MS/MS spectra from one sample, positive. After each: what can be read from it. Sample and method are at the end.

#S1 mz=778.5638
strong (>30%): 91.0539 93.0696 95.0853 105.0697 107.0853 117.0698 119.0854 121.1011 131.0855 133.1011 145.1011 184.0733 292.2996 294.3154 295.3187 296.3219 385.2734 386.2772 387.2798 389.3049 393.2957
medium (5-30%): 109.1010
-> Fragments with one fitting formula: 145.1011 C11H13+, 133.1011 C10H13+, 131.0855 C10H11+, 121.1011 C9H13+, 119.0854 C9H11+, 117.0698 C9H9+, 109.1010 C8H13+, 107.0853 C8H11+, 105.0697 C8H9+, 95.0853 C7H11+, 93.0696 C7H9+, 91.0539 C7H7+. Often a marker: 91.0539 (benzyl or tropylium); isomers are possible. No formula scored well. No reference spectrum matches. Retention 3452 s.

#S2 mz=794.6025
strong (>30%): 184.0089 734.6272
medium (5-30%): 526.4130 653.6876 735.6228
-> Best ion formula, uncertain: C46H85NO7P+. This scan alone may not settle the call. Retention 3455 s.

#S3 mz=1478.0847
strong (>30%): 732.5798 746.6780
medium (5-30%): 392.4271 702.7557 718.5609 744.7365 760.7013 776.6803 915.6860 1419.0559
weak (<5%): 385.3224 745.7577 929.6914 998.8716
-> Best ion formula, uncertain: C82H156N2NaO14P2+. Another ion of the same compound would help confirm this. Some main peaks are unassigned, so the spectrum may be mixed. Retention 3456 s.

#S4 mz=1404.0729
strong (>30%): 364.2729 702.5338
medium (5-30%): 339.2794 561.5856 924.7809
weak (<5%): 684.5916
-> Composition C78H153N2O14P2+; not identified further. Another ion of the same compound would help confirm this. Some main peaks are unassigned, so the spectrum may be mixed. Retention 3459 s.

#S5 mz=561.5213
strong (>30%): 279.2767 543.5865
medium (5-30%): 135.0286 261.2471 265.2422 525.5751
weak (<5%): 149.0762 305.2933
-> Best ion formula, uncertain: C37H69O3+. This scan alone may not settle the call. Some main peaks are unassigned, so the spectrum may be mixed. Retention 3461 s.

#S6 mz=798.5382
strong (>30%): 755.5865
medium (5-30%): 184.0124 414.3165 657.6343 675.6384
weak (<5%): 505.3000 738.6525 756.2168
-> Composition C45H78NNaO7P+; not identified further. This scan alone may not settle the call. Some main peaks are unassigned, so the spectrum may be mixed. Retention 3464 s.

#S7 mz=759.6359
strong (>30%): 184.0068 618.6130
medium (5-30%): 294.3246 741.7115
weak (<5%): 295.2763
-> Best ion formula, uncertain: C43H88N2O6P+. Retention 3469 s.

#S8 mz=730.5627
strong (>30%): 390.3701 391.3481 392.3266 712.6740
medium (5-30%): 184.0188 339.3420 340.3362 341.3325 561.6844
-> Best ion formula, uncertain: C41H79NO7P+. What was isolated is the M+2 isotope of that ion. Retention 3472 s.

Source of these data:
Source: Homo sapiens
Mass spectrometer: LTQ Orbitrap Velos
Method: lipidomics, positive mode
Material: Calu-3 2B4 cells
Time: 18 hours
Treatment: MERS-CoV delta35 mutant infection
Project: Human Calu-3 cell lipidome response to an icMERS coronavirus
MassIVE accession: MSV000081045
